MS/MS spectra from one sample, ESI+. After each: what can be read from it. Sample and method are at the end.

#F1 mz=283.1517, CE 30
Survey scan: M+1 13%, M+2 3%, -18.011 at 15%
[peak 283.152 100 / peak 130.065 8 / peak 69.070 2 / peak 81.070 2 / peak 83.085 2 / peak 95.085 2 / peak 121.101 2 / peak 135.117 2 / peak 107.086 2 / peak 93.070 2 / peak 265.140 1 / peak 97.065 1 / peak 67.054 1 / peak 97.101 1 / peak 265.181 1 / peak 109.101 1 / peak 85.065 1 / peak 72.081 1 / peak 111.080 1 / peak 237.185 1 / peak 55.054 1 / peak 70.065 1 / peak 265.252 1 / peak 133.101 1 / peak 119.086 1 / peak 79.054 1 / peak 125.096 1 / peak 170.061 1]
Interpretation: Precursor loses H2O to 265.140. Low-mass fragments fit 130.065 C9H8N+, 121.101 C9H13+, 107.086 C8H11+, 95.085 C7H11+, 93.070 C7H9+, 83.085 C6H11+, 81.070 C6H9+, 69.070 C5H9+. tR 3.1 min.

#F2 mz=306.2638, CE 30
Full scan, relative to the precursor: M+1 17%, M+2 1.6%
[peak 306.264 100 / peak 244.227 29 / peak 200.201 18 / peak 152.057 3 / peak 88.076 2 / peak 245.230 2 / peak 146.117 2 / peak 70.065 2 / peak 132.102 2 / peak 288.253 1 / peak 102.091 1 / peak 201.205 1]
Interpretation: Main product ions: 244.227 C14H30NO2+, 200.201 C12H26NO+. [M+H]+ of C16H35NO4; best candidate, uncertain: 2-[2-[2-(2-hydroxyethoxy)ethyl-octylamino]ethoxy]ethanol, CCCCCCCCN(CCOCCO)CCOCCO. tR 3.1 min.
Chance of each structure for C16H35NO4 [M+H]+: 2-[2-[2-(2-hydroxyethoxy)ethyl-octylamino]ethoxy]ethanol, CCCCCCCCN(CCOCCO)CCOCCO 0.58 | other 0.42

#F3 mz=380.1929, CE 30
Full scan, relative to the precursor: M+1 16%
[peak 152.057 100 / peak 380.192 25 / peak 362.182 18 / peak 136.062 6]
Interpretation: Fragments: 362.182 C17H24N5O4+, 152.057 C5H6N5O+, 136.062 C5H6N5+. Best ion formula, uncertain: C17H26N5O5+. tR 3.1 min.

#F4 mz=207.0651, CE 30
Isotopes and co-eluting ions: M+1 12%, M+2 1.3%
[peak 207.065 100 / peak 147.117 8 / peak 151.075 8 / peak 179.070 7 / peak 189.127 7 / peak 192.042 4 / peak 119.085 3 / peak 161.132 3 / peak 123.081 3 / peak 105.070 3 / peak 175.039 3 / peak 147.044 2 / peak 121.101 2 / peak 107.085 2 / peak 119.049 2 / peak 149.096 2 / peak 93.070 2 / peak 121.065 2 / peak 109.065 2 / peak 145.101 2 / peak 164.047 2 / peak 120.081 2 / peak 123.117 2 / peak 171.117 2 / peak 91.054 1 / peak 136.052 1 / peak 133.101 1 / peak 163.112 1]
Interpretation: Precursor loses CO to 179.070, CH4O to 175.039, C2H4O2 to 147.044, C3H2O3 to 121.065. Low-mass fragments fit 121.065 C8H9O+, 119.085 C9H11+, 109.065 C7H9O+, 105.070 C8H9+, 93.070 C7H9+, 91.054 C7H7+. tR 3.1 min.

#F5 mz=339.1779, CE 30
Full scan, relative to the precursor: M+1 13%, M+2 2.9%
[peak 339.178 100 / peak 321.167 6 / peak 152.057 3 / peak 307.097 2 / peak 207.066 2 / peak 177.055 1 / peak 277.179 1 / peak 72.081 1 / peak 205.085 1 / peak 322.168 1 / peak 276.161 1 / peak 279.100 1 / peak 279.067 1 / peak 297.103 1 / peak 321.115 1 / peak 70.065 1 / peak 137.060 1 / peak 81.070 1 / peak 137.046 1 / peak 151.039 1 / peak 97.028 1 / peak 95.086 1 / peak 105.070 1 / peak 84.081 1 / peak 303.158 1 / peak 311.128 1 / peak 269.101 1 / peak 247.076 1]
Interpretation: Ranked ion formulas (unconfirmed): C14H23N6O4+ (63% of fragment height). If right, neutral C14H22N6O4, [M+H]+. Assuming C14H23N6O4+: main product ions: 321.167 C14H21N6O3+, 177.055 C10H9O3+, 152.057 C5H6N5O+, 137.060 C8H9O2+, 72.081 C4H10N+, 70.065 C4H8N+. Precursor loses H2O to 321.167. tR 3.1 min.

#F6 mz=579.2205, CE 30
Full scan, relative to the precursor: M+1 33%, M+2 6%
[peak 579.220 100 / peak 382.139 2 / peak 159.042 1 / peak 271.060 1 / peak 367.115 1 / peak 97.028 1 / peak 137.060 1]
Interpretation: Fragment formulas: 367.115 C19H20NaO6+, 271.060 C15H11O5+, 159.042 C8H8NaO2+. Tentatively COc1cc(CC2COC(c3ccc(OC(CO)C(O)c4ccc(O)c(OC)c4)c(OC)c3)C2CO)ccc1O or a related isomer (C30H36O10, [M+Na]+). tR 3.1 min.
Chance of each structure for C30H36O10 [M+Na]+: COc1cc(CC2COC(c3ccc(OC(CO)C(O)c4ccc(O)c(OC)c4)c(OC)c3)C2CO)ccc1O 0.19 | COc1cc(C(O)C(CO)Oc2ccc(C3Oc4c(OC)cc(CCCO)cc4C3CO)cc2OC)ccc1O 0.07 | COc1cc(C(O)C(CO)Oc2ccc(CC3COC(c4ccc(O)c(OC)c4)C3CO)cc2OC)ccc1O 0.06 | other 0.68

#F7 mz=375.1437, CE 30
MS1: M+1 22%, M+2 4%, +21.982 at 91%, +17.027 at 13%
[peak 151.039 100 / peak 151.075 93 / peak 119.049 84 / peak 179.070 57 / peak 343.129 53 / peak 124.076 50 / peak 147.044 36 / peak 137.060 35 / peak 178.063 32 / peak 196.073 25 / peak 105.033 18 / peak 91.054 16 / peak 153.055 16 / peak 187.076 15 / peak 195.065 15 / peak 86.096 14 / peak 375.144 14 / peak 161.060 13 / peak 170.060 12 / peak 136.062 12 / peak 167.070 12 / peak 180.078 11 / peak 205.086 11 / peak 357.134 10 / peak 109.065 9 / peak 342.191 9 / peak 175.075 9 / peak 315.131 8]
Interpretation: Low-mass fragments fit 153.055 C8H9O3+, 124.076 C7H10NO+, 109.065 C7H9O+, 91.054 C7H7+, 86.096 C5H12N+. tR 3.1 min.

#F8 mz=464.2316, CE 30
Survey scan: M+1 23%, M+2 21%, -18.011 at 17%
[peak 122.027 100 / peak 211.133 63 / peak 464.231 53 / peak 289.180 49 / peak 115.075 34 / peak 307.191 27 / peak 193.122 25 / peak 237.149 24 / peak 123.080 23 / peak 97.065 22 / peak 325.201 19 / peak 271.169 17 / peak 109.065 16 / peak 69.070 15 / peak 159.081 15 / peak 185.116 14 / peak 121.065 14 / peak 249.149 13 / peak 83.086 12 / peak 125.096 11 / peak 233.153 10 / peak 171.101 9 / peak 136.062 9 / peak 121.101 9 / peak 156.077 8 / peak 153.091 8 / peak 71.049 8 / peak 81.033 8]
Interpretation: C21H38NO8S+; most likely C21H37NO8S as [M+H]+. No structure assigned. A better scan would help confirm this. tR 3.1 min.

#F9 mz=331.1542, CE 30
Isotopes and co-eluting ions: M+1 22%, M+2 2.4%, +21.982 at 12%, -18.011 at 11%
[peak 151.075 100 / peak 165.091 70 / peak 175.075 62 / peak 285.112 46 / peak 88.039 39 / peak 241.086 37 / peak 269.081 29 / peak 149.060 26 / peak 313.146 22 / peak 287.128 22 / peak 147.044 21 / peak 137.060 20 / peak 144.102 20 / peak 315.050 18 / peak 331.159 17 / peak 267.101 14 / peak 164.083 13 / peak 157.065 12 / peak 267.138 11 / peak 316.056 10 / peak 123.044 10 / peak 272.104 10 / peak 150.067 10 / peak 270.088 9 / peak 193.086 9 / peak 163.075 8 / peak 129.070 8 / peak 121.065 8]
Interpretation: Assigned ions: 285.112 C17H17O4+, 175.075 C11H11O2+, 165.091 C10H13O2+, 151.075 C9H11O2+. C19H23O5+; most likely C19H22O5 as [M+H]+. No structure assigned. tR 3.1 min.

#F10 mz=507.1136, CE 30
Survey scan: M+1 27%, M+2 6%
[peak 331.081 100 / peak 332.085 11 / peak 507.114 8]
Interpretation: C23H23O13+; most likely C23H22O13 as [M+H]+. No structure assigned. Class: Flavonoids. tR 3.1 min.
Chance of each structure for C23H22O13 [M+H]+: 7-GlcA tricin, COc1cc(-c2cc(=O)c3c(O)cc(OC4OC(C(=O)O)C(O)C(O)C4O)cc3o2)cc(OC)c1O 0.13 | other 0.87

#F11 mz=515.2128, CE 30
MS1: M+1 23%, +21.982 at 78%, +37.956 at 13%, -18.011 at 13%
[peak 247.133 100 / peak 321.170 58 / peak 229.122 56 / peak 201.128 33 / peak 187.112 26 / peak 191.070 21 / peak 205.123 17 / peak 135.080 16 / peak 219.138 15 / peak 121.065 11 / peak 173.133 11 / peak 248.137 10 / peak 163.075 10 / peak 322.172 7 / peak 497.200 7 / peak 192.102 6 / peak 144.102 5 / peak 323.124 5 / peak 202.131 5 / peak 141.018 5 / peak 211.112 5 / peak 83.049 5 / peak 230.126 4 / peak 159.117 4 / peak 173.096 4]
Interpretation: Peaks explained: 321.170 C18H25O5+, 247.133 C15H19O3+, 229.122 C15H17O2+, 201.128 C14H17O+. C24H35O12+; most likely C24H34O12 as [M+H]+. No structure assigned. tR 3.1 min.
Chance of each structure for C24H34O12 [M+H]+: CC(C=CC1(O)C(C)=CC(=O)CC1(C)C)=CC(=O)OCC(O)COC1OC(C(=O)O)C(O)C(O)C1O (in silico) 0.07 | CC(C=CC1(O)C(C)=CC(=O)CC1(C)C)=CC(=O)OCC(CO)OC1OC(C(=O)O)C(O)C(O)C1O (in silico) 0.03 | other 0.90

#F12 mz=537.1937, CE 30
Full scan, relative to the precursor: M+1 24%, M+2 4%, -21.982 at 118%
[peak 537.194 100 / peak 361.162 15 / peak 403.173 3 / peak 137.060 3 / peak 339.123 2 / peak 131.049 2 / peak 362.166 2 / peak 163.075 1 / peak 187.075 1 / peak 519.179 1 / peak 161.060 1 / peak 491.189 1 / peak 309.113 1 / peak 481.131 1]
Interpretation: C24H34NaO12+; most likely C24H34O12 as [M+Na]+. No structure assigned. tR 3.2 min.

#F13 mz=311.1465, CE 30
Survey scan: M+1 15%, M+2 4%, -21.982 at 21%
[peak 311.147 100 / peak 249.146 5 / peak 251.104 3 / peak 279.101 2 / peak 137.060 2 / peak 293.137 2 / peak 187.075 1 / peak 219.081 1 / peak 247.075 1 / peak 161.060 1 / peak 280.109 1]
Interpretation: Assigned ions: 249.146 C13H22NaO3+, 137.060 C8H9O2+. C14H24NaO6+; most likely C14H24O6 as [M+Na]+. No structure assigned. tR 3.2 min.
Chance of each structure for C14H24O6 [M+Na]+: 3,10-dihydroxy-4,9-dimethyldodec-6-enedioic acid, CC(CC=CCC(C)C(O)CC(=O)O)C(O)CC(=O)O 0.07 | other 0.93

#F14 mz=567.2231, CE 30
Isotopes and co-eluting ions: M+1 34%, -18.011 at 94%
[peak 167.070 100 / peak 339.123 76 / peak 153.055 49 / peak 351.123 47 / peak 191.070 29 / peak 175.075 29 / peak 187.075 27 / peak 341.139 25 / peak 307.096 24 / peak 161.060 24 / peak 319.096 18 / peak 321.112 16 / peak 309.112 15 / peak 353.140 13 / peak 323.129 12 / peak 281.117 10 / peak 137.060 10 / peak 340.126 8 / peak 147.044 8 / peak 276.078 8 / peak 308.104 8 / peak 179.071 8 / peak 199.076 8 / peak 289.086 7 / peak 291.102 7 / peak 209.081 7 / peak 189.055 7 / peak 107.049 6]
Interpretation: Peaks explained: 339.123 C20H19O5+, 167.070 C9H11O3+, 153.055 C8H9O3+. Best ion formula, uncertain: C31H35O10+. tR 3.2 min.

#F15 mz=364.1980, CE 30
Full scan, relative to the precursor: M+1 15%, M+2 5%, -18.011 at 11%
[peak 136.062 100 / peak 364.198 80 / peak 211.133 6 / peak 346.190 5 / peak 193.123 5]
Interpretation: Main product ions: 211.133 C12H19O3+, 193.123 C12H17O2+, 136.062 C5H6N5+. Best ion formula, uncertain: C17H26N5O4+. tR 3.2 min.

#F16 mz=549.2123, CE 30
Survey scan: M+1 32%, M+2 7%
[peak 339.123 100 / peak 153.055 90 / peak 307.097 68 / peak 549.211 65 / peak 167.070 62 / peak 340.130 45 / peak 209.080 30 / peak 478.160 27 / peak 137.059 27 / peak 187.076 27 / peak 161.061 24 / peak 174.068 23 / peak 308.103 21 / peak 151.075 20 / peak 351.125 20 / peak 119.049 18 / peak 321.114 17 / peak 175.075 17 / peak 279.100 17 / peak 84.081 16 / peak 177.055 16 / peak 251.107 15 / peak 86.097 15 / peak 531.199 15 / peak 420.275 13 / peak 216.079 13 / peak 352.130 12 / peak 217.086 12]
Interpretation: Low-mass fragments fit 153.055 C8H9O3+, 86.097 C5H12N+, 84.081 C5H10N+. tR 3.2 min.

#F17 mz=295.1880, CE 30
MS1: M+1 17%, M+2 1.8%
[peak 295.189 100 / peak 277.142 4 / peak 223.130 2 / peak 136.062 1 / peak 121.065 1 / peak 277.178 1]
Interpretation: Precursor loses H2O to 277.178. Low-mass fragments fit 136.062 C5H6N5+. tR 3.2 min.

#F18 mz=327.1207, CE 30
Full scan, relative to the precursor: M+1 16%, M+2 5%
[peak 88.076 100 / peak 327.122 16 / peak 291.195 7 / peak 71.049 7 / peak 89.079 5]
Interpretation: Composition C14H24KO6+; not identified further. Another ion of the same compound would help confirm this. Much of the strong signal is not assigned to this ion. tR 3.2 min.

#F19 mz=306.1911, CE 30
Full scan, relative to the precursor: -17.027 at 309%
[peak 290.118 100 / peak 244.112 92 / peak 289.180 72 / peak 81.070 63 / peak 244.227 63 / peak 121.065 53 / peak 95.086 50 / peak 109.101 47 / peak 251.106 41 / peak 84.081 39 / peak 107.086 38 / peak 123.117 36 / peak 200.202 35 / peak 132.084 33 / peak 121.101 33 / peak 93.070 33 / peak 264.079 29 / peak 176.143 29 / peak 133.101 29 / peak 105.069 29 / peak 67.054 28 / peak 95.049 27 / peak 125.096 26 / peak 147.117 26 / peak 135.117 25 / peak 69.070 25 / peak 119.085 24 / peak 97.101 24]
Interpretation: Composition C14H28NO6+; not identified further. Another ion of the same compound would help confirm this. tR 3.2 min.

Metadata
Organism: Medicago sativa (alfalfa silage)
Acquired on: Thermo Orbitrap Exploris 120
Run details: treatment: no inoculation (water spray control); method: positive mode; material: alfalfa silage; sample source: CK Silage; chromatography: Reversed phase; Phenomenex Kinetex HILIC (50 x 2.1 mm, 2.6 μm); factor: No inoculation
Dataset: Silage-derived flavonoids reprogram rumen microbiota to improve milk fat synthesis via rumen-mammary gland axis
